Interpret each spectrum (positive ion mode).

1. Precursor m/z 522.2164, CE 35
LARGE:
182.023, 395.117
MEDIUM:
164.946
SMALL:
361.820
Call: Formula candidates: C18H42N3O8P2S+ (81% of fragment height). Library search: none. Retention time: 17.5 min.

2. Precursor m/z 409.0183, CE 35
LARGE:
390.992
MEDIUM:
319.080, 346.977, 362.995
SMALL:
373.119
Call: Likely inorganic or metal-containing ion. This scan alone may not settle the call. Retention time: 15.6 min.

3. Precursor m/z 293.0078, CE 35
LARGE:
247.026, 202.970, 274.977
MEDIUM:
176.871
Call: Likely inorganic or metal-containing ion. This scan alone may not settle the call. Retention time: 16.6 min.

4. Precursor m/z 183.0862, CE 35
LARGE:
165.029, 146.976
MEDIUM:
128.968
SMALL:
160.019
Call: Best ion formula, uncertain: C6H15O6+. Much of the strong signal is not assigned to this ion. Retention time: 15.4 min.

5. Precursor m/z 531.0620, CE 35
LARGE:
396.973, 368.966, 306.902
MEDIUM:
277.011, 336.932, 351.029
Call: Likely inorganic or metal-containing ion. Retention time: 16.1 min.

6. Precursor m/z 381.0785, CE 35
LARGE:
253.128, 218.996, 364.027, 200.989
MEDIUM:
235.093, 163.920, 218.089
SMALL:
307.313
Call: Formula candidates: C13H21N2O7S2+ (53% of fragment height). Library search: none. Retention time: 15.4 min.

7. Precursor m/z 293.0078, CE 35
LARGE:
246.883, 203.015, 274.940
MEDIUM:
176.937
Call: Likely inorganic or metal-containing ion. Retention time: 16.5 min.

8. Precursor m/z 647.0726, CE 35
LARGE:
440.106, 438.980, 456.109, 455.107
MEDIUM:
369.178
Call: No formula scored well. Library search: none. Retention time: 15.4 min.

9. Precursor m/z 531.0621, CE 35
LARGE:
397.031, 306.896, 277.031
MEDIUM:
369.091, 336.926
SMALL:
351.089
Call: Formula candidates: C12H25N2O17P2+ (92% of fragment height). If C12H25N2O17P2+: peaks explained: 397.031 C9H19O13P2+, 369.091 C8H22N2O12P+, 351.089 C8H19N2O13+. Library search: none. Retention time: 16.5 min.

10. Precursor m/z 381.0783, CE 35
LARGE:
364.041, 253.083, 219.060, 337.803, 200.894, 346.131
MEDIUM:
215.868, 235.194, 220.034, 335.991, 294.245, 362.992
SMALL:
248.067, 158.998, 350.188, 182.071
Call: Formula candidates: C13H23N2O5P2S+ (47% of fragment height). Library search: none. Retention time: 16.0 min.

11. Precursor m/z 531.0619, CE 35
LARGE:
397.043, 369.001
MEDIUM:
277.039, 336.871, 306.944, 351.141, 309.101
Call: Likely inorganic or metal-containing ion. This scan alone may not settle the call. Retention time: 16.0 min.

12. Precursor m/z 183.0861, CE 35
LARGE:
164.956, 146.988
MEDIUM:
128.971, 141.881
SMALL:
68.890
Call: Best ion formula, uncertain: C6H15O6+. This scan alone may not settle the call. Much of the strong signal is not assigned to this ion. Retention time: 17.3 min.

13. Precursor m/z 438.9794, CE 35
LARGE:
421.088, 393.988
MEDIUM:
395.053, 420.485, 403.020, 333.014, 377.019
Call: Likely inorganic or metal-containing ion. This scan alone may not settle the call. Retention time: 15.6 min.

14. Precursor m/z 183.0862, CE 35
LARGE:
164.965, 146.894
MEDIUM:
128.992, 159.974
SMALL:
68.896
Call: Best ion formula, uncertain: C6H15O6+. Much of the strong signal is not assigned to this ion. Retention time: 15.4 min.

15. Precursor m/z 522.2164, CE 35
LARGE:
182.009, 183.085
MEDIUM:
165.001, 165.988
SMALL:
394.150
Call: Formula candidates: C26H36NO8S+ (91% of fragment height). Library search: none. Retention time: 18.1 min.

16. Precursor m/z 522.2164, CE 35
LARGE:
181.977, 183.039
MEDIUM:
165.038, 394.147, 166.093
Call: No formula scored well. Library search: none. Retention time: 18.2 min.

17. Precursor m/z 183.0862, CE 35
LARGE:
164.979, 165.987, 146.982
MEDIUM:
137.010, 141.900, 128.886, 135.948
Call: Likely siloxane background ion. This scan alone may not settle the call. Retention time: 18.1 min.

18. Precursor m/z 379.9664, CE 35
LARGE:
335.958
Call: Likely inorganic or metal-containing ion. Retention time: 16.1 min.

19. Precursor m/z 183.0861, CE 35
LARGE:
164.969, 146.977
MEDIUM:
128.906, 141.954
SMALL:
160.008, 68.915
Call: Likely inorganic or metal-containing ion. This scan alone may not settle the call. Retention time: 16.3 min.

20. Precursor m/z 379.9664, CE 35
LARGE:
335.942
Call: Likely inorganic or metal-containing ion. Retention time: 16.1 min.

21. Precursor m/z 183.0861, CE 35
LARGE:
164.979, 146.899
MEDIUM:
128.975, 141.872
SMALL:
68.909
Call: Best ion formula, uncertain: C6H15O6+. Much of the strong signal is not assigned to this ion. Retention time: 17.2 min.

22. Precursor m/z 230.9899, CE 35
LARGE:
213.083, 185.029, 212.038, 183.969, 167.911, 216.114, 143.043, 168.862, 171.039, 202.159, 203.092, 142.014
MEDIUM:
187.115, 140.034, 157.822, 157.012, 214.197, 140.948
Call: No formula scored well. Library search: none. Retention time: 16.0 min.

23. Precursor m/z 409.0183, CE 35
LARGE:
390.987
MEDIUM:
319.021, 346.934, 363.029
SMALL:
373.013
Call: Likely inorganic or metal-containing ion. This scan alone may not settle the call. Retention time: 15.6 min.

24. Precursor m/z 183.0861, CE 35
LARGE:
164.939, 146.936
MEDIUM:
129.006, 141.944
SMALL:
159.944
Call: Best ion formula, uncertain: C6H15O6+. This scan alone may not settle the call. Much of the strong signal is not assigned to this ion. Retention time: 16.3 min.

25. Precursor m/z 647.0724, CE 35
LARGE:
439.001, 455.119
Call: Formula candidates: C16H29N2O21P2+ (90% of fragment height). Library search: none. Retention time: 15.6 min.

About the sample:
Listed for the study as a whole: Petroselinum crispum, blank sample
Acquired on: LTQ-FT (Thermo Fisher Scientific)
Sample metadata: cultivar: Paramount; treatment: cultivation shelf grown, 34S labeled; organism: Petroselinum crispum; tissue: root
Data set: LC-MS analysis of parsley
Accession: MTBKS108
